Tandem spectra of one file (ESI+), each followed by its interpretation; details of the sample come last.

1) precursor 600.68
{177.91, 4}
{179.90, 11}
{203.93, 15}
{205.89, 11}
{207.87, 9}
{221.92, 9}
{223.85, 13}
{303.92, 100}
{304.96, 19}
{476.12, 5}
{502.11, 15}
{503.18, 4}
Likely inorganic or metal-containing ion. (p = 0.65). Retention time: 17.8 min.

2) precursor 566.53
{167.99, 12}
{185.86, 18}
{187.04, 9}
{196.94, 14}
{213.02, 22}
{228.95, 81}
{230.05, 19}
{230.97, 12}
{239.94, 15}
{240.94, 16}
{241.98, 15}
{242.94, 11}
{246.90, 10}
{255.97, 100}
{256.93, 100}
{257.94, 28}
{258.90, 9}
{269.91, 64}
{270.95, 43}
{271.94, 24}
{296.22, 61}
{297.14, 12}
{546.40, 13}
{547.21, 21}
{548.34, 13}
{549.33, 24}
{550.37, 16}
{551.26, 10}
Likely inorganic or metal-containing ion. (p = 0.65). Retention time: 16.5 min.

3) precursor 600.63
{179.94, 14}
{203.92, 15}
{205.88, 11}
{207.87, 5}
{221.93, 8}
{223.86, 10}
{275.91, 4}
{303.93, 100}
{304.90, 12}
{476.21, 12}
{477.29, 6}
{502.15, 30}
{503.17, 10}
Likely inorganic or metal-containing ion. (p = 0.65). Retention time: 17.7 min.

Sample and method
Organism or sample type: Fungi
Mass spectrometer: amaZon X
Preparation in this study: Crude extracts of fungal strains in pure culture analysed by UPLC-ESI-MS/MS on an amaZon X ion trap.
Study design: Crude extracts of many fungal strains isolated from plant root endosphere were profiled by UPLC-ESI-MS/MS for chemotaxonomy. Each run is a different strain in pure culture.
Run details: setting: root endosphere isolate; material: crude extract of pure fungal culture; method: UPLC-ESI-MS/MS, amaZon X
Data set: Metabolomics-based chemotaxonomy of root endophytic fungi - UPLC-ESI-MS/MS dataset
